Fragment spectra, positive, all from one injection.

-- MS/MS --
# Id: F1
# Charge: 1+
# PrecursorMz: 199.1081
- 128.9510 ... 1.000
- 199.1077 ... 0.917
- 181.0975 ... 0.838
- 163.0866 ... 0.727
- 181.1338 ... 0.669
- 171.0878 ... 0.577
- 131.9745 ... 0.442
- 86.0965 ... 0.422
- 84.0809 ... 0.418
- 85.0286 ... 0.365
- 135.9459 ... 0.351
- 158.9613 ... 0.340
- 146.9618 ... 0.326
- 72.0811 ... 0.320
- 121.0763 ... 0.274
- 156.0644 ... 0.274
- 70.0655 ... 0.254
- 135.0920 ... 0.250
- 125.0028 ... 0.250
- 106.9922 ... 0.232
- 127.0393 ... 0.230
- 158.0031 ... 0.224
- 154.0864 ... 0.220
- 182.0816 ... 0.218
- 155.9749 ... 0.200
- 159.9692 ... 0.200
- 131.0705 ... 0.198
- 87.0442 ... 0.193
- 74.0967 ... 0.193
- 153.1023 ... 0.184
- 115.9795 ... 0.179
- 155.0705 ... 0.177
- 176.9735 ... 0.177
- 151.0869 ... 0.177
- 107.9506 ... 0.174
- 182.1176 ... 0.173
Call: Tentative composition C9H15N2O3+. Estimated probability 0.77. It comes off at 0.5 min.
Peaks:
  70.0655 = C4H8N+
  72.0811 = C4H10N+
  74.0967 = C4H12N+
  84.0809 = C5H10N+
  85.0286 = C4H5O2+
  86.0965 = C5H12N+
  87.0442 = C4H7O2+
  121.0763 = C7H9N2+
  127.0393 = C6H7O3+
  131.0705 = C6H11O3+
  135.0920 = C8H11N2+
  151.0869 = C8H11N2O+
  153.1023 = C8H13N2O+
  154.0864 = C8H12NO2+
  155.0705 = C8H11O3+
  163.0866 = C9H11N2O+
  181.0975 = C9H13N2O2+
  182.0816 = C9H12NO3+
  199.1077 = C9H15N2O3+ precursor

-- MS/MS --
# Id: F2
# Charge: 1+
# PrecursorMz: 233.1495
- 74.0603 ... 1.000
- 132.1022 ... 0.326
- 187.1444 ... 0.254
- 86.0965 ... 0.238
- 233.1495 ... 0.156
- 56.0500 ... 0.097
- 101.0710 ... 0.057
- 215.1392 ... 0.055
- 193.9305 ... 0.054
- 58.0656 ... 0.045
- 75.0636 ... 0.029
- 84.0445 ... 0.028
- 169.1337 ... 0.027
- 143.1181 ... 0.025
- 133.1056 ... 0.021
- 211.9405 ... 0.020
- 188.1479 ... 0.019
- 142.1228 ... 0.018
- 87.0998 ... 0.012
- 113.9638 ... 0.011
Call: Likely formula C10H20N2O4 ([M+H]+, ion C10H21N2O4+). Class: Carboxylic acids and derivatives. Estimated probability 0.99. It comes off at 0.5 min.
Structure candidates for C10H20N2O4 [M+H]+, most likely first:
  Threonylleucine, CC(C)CC(NC(=O)C(N)C(C)O)C(=O)O 30%
  Thr-Ile, CCC(C)C(NC(=O)C(N)C(C)O)C(=O)O 10%
  none of these 60%
Peaks:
  56.0500 = C3H6N+
  58.0656 = C3H8N+
  74.0603 = C3H8NO+
  86.0965 = C5H12N+
  101.0710 = C4H9N2O+
  132.1022 = C6H14NO2+
  187.1444 = C9H19N2O2+
  215.1392 = C10H19N2O3+
  233.1495 = C10H21N2O4+ precursor

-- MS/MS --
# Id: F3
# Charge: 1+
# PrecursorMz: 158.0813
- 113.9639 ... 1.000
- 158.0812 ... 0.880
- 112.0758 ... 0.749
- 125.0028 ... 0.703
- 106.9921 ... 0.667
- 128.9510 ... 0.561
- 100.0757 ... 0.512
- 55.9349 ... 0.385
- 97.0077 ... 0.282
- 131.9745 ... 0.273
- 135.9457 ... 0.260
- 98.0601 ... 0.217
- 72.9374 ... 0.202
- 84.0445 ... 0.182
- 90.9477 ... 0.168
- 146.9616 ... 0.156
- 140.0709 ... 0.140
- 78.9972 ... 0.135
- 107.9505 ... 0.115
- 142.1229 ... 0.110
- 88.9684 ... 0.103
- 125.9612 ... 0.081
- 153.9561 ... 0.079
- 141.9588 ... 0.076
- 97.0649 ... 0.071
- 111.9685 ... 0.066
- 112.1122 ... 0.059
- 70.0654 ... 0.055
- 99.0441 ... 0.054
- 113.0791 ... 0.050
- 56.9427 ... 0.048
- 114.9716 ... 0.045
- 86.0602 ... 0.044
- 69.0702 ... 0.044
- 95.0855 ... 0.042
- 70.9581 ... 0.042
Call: Likely formula C7H11NO3 ([M+H]+, ion C7H12NO3+). Some main peaks are unassigned, so the spectrum may be mixed. It comes off at 0.6 min.

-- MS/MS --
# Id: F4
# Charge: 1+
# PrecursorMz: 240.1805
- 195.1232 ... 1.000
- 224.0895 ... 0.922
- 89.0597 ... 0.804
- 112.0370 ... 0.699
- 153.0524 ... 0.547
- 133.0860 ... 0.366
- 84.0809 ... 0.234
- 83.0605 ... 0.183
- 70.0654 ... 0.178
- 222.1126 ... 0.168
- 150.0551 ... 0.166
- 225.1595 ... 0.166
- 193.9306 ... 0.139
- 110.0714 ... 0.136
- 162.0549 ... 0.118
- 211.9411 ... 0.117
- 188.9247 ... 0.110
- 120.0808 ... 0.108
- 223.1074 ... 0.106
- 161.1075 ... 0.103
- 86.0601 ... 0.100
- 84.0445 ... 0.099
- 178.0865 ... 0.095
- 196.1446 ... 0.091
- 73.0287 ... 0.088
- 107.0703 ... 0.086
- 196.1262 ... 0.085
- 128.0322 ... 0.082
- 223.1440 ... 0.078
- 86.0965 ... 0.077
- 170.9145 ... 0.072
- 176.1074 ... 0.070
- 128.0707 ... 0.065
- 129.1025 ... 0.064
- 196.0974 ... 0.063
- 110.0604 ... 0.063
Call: Composition C10H26NO5+; not identified further. This scan alone may not settle the call. It comes off at 0.6 min.

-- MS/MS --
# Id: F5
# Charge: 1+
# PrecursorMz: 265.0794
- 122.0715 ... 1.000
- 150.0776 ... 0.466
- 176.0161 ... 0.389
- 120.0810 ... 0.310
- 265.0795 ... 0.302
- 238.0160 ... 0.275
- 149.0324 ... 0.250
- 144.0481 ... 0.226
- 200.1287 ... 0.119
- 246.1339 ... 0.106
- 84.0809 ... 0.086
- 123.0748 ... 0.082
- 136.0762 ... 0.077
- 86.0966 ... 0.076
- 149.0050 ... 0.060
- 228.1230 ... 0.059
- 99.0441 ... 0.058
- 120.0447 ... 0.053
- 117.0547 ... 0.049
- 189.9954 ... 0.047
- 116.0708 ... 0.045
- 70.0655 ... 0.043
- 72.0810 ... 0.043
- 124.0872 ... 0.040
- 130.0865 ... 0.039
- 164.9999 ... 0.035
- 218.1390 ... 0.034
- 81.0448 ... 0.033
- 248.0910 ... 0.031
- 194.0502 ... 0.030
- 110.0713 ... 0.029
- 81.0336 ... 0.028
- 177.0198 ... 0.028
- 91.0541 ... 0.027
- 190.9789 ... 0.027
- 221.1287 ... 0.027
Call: Tentative composition C10H14N2NaO5+. This scan alone may not settle the call. It comes off at 0.5 min.

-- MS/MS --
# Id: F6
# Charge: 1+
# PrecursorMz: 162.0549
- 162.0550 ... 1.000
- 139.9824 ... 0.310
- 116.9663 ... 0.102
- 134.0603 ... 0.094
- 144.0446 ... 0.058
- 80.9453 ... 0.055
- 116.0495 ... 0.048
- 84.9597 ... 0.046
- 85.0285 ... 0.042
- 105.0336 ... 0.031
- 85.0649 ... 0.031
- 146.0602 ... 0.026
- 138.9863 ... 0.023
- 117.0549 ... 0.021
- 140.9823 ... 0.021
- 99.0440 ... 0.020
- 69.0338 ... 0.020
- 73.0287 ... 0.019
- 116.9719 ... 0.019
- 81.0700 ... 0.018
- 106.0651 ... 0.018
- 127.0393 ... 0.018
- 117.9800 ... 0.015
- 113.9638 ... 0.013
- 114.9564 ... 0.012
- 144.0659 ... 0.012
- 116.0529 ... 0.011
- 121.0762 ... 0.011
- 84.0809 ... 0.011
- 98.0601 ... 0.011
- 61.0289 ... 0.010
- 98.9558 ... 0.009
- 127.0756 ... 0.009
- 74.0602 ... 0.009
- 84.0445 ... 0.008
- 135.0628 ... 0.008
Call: Likely formula C9H7NO2 ([M+H]+, ion C9H8NO2+). It comes off at 0.5 min.

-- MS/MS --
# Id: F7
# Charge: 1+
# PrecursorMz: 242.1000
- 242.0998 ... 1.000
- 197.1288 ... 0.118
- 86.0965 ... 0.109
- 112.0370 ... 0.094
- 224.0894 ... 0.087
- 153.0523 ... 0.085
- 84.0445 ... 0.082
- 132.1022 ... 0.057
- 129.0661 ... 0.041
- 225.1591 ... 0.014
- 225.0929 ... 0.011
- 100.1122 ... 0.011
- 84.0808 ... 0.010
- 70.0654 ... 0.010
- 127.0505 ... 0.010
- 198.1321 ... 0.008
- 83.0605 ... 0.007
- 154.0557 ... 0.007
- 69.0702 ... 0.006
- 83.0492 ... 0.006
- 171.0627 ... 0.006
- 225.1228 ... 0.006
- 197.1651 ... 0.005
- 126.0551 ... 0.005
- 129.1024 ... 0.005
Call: Composition C9H17NNaO5+; not identified further. Estimated probability 1.00. It comes off at 0.6 min.
Peaks:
  69.0702 = C5H9+
  70.0654 = C4H8N+
  83.0492 = C5H7O+
  84.0445 = C4H6NO+
  84.0808 = C5H10N+
  86.0965 = C5H12N+
  100.1122 = C6H14N+
  112.0370 = C3H7NNaO2+
  126.0551 = C6H8NO2+
  132.1022 = C6H14NO2+
  153.0523 = C6H10NaO3+
  171.0627 = C6H12NaO4+
  224.0894 = C9H15NNaO4+
  242.0998 = C9H17NNaO5+ precursor

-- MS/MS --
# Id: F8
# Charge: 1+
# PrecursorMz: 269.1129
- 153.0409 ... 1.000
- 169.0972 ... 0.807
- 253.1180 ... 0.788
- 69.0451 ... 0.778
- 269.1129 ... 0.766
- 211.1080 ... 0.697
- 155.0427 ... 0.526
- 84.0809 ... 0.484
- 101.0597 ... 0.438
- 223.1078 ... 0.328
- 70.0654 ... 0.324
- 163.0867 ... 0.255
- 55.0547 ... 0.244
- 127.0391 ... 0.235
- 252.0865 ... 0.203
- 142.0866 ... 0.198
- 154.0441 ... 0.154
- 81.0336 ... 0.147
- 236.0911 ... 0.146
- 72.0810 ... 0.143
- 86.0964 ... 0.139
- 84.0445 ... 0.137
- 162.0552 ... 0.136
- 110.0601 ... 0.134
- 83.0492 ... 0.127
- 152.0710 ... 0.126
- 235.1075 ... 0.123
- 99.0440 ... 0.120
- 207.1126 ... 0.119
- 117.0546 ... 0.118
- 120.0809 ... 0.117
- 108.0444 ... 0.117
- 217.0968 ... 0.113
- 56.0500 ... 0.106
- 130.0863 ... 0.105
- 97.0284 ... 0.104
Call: Tentative composition C12H17N2O5+. This scan alone may not settle the call. Estimated probability 0.84. It comes off at 0.5 min.
Peaks:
  55.0547 = C4H7+
  56.0500 = C3H6N+
  69.0451 = C3H5N2+
  70.0654 = C4H8N+
  72.0810 = C4H10N+
  81.0336 = C5H5O+
  83.0492 = C5H7O+
  84.0445 = C4H6NO+
  84.0809 = C5H10N+
  86.0964 = C5H12N+
  97.0284 = C5H5O2+
  99.0440 = C5H7O2+
  101.0597 = C5H9O2+
  108.0444 = C6H6NO+
  110.0601 = C6H8NO+
  117.0546 = C5H9O3+
  120.0809 = C8H10N+
  127.0391 = C6H7O3+
  130.0863 = C6H12NO2+
  142.0866 = C7H12NO2+
  152.0710 = C8H10NO2+
  162.0552 = C9H8NO2+
  163.0867 = C9H11N2O+
  169.0972 = C8H13N2O2+
  207.1126 = C11H15N2O2+
  211.1080 = C10H15N2O3+
  223.1078 = C11H15N2O3+
  252.0865 = C12H14NO5+
  269.1129 = C12H17N2O5+ precursor

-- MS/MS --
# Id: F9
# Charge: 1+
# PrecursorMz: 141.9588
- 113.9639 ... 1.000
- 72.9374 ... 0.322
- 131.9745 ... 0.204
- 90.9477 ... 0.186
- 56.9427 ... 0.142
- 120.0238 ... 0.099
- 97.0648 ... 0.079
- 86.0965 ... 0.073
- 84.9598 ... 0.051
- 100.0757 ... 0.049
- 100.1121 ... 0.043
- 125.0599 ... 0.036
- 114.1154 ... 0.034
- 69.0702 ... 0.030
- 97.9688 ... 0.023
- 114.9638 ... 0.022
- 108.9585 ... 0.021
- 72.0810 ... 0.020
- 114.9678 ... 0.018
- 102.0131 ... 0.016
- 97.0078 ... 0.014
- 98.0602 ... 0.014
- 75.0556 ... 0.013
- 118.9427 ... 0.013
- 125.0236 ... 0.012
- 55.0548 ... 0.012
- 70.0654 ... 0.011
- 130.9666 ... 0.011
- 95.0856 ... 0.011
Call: Likely inorganic or metal-containing ion. Estimated probability 0.80. It comes off at 0.6 min.

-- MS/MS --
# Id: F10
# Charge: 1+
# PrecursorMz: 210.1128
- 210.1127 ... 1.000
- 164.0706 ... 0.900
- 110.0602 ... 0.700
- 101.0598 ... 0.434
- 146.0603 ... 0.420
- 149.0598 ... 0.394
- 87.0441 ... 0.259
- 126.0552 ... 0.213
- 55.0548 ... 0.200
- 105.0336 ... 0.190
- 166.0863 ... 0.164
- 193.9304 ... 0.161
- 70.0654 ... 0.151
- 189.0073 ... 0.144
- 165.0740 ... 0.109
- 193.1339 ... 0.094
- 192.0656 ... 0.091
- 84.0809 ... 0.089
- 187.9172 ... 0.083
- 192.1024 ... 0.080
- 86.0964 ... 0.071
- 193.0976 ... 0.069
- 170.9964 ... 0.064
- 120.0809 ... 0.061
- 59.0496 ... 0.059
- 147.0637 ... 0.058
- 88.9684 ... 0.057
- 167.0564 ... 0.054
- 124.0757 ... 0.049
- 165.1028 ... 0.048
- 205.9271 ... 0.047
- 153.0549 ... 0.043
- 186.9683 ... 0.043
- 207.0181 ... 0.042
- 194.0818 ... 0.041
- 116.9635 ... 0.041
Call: Likely formula C11H15NO3 ([M+H]+, ion C11H16NO3+). Estimated probability 0.82. It comes off at 0.5 min.
Peaks:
  55.0548 = C4H7+
  59.0496 = C3H7O+
  70.0654 = C4H8N+
  84.0809 = C5H10N+
  86.0964 = C5H12N+
  87.0441 = C4H7O2+
  101.0598 = C5H9O2+
  105.0336 = C7H5O+
  110.0602 = C6H8NO+
  120.0809 = C8H10N+
  124.0757 = C7H10NO+
  126.0552 = C6H8NO2+
  146.0603 = C9H8NO+
  149.0598 = C9H9O2+
  153.0549 = C8H9O3+
  164.0706 = C9H10NO2+
  166.0863 = C9H12NO2+
  192.1024 = C11H14NO2+
  194.0818 = C10H12NO3+
  210.1127 = C11H16NO3+ precursor

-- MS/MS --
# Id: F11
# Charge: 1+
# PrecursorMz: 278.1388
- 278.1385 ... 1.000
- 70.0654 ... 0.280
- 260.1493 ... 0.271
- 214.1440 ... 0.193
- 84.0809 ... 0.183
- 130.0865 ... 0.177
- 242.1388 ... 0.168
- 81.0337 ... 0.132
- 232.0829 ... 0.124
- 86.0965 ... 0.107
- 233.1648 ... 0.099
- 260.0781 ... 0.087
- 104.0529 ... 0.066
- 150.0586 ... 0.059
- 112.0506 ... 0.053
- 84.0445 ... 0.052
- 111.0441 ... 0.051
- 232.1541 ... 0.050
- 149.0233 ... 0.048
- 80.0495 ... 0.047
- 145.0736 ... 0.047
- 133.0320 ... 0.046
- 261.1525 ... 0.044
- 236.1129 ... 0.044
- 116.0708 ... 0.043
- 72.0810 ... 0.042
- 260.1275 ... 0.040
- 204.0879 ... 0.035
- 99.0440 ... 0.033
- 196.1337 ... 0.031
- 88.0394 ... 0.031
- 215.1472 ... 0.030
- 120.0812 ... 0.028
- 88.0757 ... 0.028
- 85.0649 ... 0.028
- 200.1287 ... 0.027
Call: Tentative composition C15H20NO4+. Estimated probability 0.56. It comes off at 0.5 min.
Peaks:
  70.0654 = C4H8N+
  72.0810 = C4H10N+
  80.0495 = C5H6N+
  81.0337 = C5H5O+
  84.0445 = C4H6NO+
  84.0809 = C5H10N+
  85.0649 = C5H9O+
  86.0965 = C5H12N+
  88.0394 = C3H6NO2+
  88.0757 = C4H10NO+
  99.0440 = C5H7O2+
  111.0441 = C6H7O2+
  116.0708 = C5H10NO2+
  120.0812 = C8H10N+
  130.0865 = C6H12NO2+
  149.0233 = C8H5O3+
  196.1337 = C11H18NO2+
  260.1275 = C15H18NO3+
  278.1385 = C15H20NO4+ precursor

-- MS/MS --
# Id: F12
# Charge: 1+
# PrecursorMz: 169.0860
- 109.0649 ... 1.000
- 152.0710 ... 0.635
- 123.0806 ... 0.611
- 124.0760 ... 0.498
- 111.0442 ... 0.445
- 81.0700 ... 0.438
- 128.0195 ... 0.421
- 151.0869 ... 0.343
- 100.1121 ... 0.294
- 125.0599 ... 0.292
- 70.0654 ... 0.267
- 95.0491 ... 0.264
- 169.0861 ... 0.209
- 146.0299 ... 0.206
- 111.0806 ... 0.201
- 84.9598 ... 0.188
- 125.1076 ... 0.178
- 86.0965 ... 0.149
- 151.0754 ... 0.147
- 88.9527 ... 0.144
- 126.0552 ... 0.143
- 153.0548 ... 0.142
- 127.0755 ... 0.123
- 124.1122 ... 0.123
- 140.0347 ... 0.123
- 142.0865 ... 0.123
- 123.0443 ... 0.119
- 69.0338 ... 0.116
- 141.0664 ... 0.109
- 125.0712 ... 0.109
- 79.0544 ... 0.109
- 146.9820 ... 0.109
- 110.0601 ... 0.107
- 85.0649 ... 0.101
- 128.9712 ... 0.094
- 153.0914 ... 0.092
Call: Precursor loses H2O to 151.0754, C2H2O to 127.0755, CH2O2 to 123.0806, C2H4O2 to 109.0649. Small ions: 153.0914 C9H13O2+, 153.0548 C8H9O3+, 141.0664 C6H9N2O2+, 127.0755 C7H11O2+, 126.0552 C6H8NO2+, 125.0712 C6H9N2O+, 125.0599 C7H9O2+, 124.0760 C7H10NO+, 123.0806 C8H11O+, 123.0443 C7H7O2+, 111.0806 C7H11O+, 111.0442 C6H7O2+, 110.0601 C6H8NO+, 109.0649 C7H9O+, 95.0491 C6H7O+, 85.0649 C5H9O+, 81.0700 C6H9+, 79.0544 C6H7+, 69.0338 C4H5O+. It comes off at 0.6 min.

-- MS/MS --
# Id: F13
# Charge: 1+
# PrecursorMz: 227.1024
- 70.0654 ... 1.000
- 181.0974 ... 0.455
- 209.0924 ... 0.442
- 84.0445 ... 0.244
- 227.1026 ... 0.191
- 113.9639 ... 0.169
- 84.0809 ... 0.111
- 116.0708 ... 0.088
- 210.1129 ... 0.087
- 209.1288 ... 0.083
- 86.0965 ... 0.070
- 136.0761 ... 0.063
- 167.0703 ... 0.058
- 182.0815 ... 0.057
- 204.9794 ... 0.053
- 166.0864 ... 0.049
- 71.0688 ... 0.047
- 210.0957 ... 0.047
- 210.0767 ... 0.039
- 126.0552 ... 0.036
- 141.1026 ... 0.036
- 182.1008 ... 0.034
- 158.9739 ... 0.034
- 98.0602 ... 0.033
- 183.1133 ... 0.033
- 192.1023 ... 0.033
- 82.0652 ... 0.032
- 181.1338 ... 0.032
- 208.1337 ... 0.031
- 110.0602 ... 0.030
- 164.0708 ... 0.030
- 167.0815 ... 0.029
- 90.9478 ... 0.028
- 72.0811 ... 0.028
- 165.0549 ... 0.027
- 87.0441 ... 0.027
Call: [M+H]+ of C10H14N2O4; probably Cyclo(Pro-Glu), O=C(O)CCC1NC(=O)C2CCCN2C1=O or a near isomer. Class: Carboxylic acids and derivatives. Estimated probability 0.73. It comes off at 0.5 min.
Structure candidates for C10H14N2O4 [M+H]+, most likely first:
  Cyclo(Pro-Glu), O=C(O)CCC1NC(=O)C2CCCN2C1=O 73%
  none of these 27%
Peaks:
  70.0654 = C4H8N+
  84.0445 = C4H6NO+
  84.0809 = C5H10N+
  86.0965 = C5H12N+
  116.0708 = C5H10NO2+
  136.0761 = C8H10NO+
  166.0864 = C9H12NO2+
  167.0703 = C9H11O3+
  181.0974 = C9H13N2O2+
  182.0815 = C9H12NO3+
  209.0924 = C10H13N2O3+
  227.1026 = C10H15N2O4+ precursor

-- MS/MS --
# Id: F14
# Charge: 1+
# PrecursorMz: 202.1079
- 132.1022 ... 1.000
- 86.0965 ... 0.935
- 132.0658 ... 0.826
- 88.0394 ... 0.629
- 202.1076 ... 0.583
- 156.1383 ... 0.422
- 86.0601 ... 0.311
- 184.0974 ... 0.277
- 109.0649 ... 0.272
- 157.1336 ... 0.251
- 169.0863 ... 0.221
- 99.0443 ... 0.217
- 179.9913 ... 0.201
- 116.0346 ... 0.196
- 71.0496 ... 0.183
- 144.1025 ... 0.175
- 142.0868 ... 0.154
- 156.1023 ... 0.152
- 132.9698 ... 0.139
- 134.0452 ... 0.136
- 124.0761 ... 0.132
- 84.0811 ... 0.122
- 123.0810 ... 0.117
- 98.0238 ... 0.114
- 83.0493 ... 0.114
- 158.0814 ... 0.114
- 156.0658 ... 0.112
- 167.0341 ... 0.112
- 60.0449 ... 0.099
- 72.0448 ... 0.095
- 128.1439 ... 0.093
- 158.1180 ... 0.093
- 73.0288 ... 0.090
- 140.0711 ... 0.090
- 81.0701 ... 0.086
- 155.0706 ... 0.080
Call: Likely formula C9H15NO4 ([M+H]+, ion C9H16NO4+). Class: Carboxylic acids and derivatives. Estimated probability 0.83. It comes off at 0.6 min.
Structure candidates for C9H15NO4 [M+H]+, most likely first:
  4-(4-oxopentanoylamino)butanoic acid, CC(=O)CCC(=O)NCCCC(=O)O 11%
  none of these 89%
Peaks:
  60.0449 = C2H6NO+
  71.0496 = C4H7O+
  72.0448 = C3H6NO+
  73.0288 = C3H5O2+
  81.0701 = C6H9+
  83.0493 = C5H7O+
  84.0811 = C5H10N+
  86.0601 = C4H8NO+
  86.0965 = C5H12N+
  88.0394 = C3H6NO2+
  98.0238 = C4H4NO2+
  99.0443 = C5H7O2+
  109.0649 = C7H9O+
  116.0346 = C4H6NO3+
  123.0810 = C8H11O+
  124.0761 = C7H10NO+
  132.0658 = C5H10NO3+
  132.1022 = C6H14NO2+
  134.0452 = C4H8NO4+
  140.0711 = C7H10NO2+
  142.0868 = C7H12NO2+
  144.1025 = C7H14NO2+
  155.0706 = C8H11O3+
  156.0658 = C7H10NO3+
  156.1023 = C8H14NO2+
  158.0814 = C7H12NO3+
  158.1180 = C8H16NO2+
  184.0974 = C9H14NO3+
  202.1076 = C9H16NO4+ precursor

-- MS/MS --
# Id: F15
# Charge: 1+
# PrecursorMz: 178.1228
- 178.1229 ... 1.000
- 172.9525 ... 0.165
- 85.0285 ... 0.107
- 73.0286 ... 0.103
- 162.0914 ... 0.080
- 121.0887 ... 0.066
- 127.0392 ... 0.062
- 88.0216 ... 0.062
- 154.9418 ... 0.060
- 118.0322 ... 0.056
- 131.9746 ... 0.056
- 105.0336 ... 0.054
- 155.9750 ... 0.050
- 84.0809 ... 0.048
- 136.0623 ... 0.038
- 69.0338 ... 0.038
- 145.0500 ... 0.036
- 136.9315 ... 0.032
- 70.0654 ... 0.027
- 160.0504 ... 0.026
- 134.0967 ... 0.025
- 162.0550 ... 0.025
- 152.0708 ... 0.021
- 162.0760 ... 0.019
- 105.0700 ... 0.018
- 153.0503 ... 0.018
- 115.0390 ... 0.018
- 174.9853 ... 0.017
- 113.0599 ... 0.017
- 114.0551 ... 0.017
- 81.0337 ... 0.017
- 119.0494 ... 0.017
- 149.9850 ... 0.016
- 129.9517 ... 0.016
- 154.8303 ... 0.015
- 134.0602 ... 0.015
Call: Precursor loses C3H9N to 119.0494. Small ions: 134.0967 C9H12N+, 105.0700 C8H9+, 84.0809 C5H10N+, 81.0337 C5H5O+, 70.0654 C4H8N+, 69.0338 C4H5O+. It comes off at 0.5 min.
